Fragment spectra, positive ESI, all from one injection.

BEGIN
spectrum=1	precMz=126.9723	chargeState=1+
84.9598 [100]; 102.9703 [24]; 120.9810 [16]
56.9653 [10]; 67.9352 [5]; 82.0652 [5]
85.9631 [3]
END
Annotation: Reads as inorganic or metal-containing ion. (p = 0.80). RT = 49 s

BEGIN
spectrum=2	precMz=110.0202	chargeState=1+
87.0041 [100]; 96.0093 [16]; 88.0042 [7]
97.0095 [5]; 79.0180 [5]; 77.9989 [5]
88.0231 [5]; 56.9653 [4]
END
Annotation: No formula scored well. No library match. RT = 101 s

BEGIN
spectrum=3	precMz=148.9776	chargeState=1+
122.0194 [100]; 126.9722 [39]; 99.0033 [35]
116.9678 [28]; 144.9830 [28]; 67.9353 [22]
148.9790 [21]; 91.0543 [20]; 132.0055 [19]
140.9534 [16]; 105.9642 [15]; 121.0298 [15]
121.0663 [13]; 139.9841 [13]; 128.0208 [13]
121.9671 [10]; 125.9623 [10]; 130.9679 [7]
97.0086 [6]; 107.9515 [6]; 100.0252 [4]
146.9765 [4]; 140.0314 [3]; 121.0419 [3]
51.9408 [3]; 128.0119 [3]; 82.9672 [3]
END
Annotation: Reads as inorganic or metal-containing ion. (p = 0.80). RT = 143 s

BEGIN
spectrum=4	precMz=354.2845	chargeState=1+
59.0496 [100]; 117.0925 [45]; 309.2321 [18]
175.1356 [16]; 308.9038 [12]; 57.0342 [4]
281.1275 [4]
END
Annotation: Ion formula probably C17H40NO6+. The call may need more than this one scan. (p = 0.72). RT = 173 s.
Assigned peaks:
  57.0342 C3H5O+
  59.0496 C3H7O+
  175.1356 C12H17N+•
Chance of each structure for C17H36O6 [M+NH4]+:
  CCOCC(C)OCC(C)OCC(C)OCC(C)OCC(C)O (0.12)
  CCOC(C)COC(C)COC(C)COC(C)COC(C)CO (0.08)
  none of these (0.80)

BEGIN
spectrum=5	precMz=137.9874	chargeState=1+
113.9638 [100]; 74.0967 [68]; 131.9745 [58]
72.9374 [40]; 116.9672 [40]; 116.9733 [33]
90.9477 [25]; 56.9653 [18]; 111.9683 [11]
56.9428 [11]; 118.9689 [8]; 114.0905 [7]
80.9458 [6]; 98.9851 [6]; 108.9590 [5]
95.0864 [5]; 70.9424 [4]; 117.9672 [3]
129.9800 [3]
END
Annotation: Reads as inorganic or metal-containing ion. (p = 0.80). RT = 179 s

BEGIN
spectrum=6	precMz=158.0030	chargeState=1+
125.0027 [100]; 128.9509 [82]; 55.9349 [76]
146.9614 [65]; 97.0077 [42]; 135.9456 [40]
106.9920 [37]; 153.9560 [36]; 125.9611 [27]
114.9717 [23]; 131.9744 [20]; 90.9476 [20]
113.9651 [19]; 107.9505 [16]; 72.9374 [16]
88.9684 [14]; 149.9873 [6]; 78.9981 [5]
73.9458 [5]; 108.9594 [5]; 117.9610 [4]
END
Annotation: Reads as inorganic or metal-containing ion. (p = 0.80). RT = 199 s

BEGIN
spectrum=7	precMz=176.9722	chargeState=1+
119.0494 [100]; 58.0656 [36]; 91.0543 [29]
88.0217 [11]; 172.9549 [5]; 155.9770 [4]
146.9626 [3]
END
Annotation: Reads as inorganic or metal-containing ion. A better scan would help confirm this. (p = 0.74). RT = 222 s

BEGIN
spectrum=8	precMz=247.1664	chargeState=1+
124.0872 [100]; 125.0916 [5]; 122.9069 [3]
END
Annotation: Ion formula probably C12H19N6+. (p = 0.51). RT = 236 s.
Assigned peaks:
  124.0872 C6H10N3+ (loss of C6H9N3)

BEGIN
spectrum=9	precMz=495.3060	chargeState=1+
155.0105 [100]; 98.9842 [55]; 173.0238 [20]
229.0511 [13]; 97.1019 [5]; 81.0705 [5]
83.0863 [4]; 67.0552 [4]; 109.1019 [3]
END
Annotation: Likely formula C24H47O8P ([M+H]+, ion C24H48O8P+). Likely class: Glycerophospholipids. (p = 0.99). RT = 254 s.
Assigned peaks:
  81.0705 C6H9+
  83.0863 C6H11+
  97.1019 C7H13+
  98.9842 H4O4P+
  155.0105 C3H8O5P+

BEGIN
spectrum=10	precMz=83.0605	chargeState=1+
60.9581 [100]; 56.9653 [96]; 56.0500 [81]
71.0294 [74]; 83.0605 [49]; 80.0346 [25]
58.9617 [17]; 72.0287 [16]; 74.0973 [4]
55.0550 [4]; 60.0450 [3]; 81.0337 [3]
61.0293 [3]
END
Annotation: Composition C4H7N2+; not identified further. A better scan would help confirm this. Much of the strong signal is not assigned to this ion. RT = 257 s

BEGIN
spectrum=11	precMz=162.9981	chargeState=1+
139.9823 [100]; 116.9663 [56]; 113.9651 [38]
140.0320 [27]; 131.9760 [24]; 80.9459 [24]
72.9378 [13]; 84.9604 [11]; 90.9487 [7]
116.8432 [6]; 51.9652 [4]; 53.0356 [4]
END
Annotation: Reads as inorganic or metal-containing ion. (p = 0.80). RT = 271 s

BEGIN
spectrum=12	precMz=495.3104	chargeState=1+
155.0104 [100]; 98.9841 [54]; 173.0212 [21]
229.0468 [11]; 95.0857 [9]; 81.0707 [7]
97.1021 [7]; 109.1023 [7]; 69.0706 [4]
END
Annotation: Likely formula C24H47O8P ([M+H]+, ion C24H48O8P+). Likely class: Glycerophospholipids. (p = 0.99). RT = 274 s.
Assigned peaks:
  69.0706 C5H9+
  81.0707 C6H9+
  95.0857 C7H11+
  97.1021 C7H13+
  98.9841 H4O4P+
  109.1023 C8H13+
  155.0104 C3H8O5P+
  173.0212 C3H10O6P+
  229.0468 C6H14O7P+

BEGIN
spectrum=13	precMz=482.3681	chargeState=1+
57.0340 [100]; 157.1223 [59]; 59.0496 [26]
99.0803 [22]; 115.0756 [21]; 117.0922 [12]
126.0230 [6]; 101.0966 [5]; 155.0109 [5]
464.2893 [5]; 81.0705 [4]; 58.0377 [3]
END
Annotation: Likely formula C24H48O8 ([M+NH4]+, ion C24H52NO8+). Likely class: Organooxygen compounds. (p = 0.87). RT = 294 s.
Assigned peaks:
  57.0340 C3H5O+
  59.0496 C3H7O+
  81.0705 C6H9+
  99.0803 C6H11O+
  101.0966 C6H13O+
  115.0756 C6H11O2+
  117.0922 C6H13O2+
  157.1223 C9H17O2+
Chance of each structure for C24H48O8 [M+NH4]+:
  C=CCOCC(C)OCC(C)OCC(C)OCC(C)OCC(C)OCC(C)OCC(C)O (in silico) (0.22)
  none of these (0.78)

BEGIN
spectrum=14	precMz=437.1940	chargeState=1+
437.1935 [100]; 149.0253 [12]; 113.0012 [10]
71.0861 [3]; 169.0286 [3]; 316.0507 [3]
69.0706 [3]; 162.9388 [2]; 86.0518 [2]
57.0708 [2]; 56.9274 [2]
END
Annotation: Ion formula probably C24H30NaO6+. RT = 294 s

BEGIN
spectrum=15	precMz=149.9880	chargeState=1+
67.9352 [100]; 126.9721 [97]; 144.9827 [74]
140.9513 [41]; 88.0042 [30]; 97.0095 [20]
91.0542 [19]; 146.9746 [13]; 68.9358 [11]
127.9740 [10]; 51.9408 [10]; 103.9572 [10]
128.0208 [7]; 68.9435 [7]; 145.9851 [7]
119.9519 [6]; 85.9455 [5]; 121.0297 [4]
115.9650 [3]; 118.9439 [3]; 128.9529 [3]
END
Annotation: Reads as inorganic or metal-containing ion. (p = 0.80). RT = 300 s

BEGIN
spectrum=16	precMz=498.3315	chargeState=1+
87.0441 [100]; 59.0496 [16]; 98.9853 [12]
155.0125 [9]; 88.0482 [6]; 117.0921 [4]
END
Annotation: Low-mass fragments fit 87.0441 C4H7O2+, 59.0496 C3H7O+. No formula scored well. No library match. RT = 301 s

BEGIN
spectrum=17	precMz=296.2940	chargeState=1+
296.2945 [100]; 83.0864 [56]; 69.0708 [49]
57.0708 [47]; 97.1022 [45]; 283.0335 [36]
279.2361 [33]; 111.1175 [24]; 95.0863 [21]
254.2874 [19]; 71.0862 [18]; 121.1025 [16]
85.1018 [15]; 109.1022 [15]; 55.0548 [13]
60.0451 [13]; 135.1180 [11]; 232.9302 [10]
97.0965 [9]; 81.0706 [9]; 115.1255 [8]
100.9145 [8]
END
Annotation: Likely formula C19H37NO ([M+H]+, ion C19H38NO+). (p = 0.82). RT = 303 s.
Assigned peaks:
  55.0548 C4H7+
  57.0708 C4H9+
  60.0451 C2H6NO+
  69.0708 C5H9+
  71.0862 C5H11+
  81.0706 C6H9+
  83.0864 C6H11+
  85.1018 C6H13+
  95.0863 C7H11+
  97.1022 C7H13+ (loss of C12H25NO)
  109.1022 C8H13+ (loss of C11H25NO)
  111.1175 C8H15+ (loss of C11H23NO)
  121.1025 C9H13+ (loss of C10H25NO)
  135.1180 C10H15+ (loss of C9H23NO)
  296.2945 precursor

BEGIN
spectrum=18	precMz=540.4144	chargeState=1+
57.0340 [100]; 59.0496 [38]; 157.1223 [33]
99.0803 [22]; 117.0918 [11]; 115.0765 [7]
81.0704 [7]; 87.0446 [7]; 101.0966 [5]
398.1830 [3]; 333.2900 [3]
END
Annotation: Likely formula C27H54O9 ([M+NH4]+, ion C27H58NO9+). Likely class: Organooxygen compounds. (p = 0.88). RT = 306 s.
Assigned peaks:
  57.0340 C3H5O+
  59.0496 C3H7O+
  81.0704 C6H9+
  87.0446 C4H7O2+
  99.0803 C6H11O+
  101.0966 C6H13O+
  115.0765 C6H11O2+
  117.0918 C6H13O2+
  157.1223 C9H17O2+
Chance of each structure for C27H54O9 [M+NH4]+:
  C=CCOCC(C)OCC(C)OCC(C)OCC(C)OCC(C)OCC(C)OCC(C)OCC(C)O (in silico) (0.19)
  C=CCOC(C)COC(C)COC(C)COC(C)COC(C)COC(C)COC(C)COC(C)CO (in silico) (0.03)
  none of these (0.78)

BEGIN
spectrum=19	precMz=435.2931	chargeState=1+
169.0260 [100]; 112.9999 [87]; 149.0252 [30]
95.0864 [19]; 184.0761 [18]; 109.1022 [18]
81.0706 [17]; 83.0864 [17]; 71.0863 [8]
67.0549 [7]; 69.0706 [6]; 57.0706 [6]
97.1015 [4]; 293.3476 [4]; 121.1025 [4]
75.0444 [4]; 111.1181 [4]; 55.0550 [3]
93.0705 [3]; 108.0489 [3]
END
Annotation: Low-mass fragments fit 109.1022 C8H13+, 95.0864 C7H11+, 83.0864 C6H11+, 81.0706 C6H9+, 71.0863 C5H11+, 69.0706 C5H9+, 67.0549 C5H7+, 57.0706 C4H9+. No formula scored well. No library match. RT = 307 s

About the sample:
MS platform: Q-Exactive
Run type: blank
Title: Mouse Fecal Metabolites
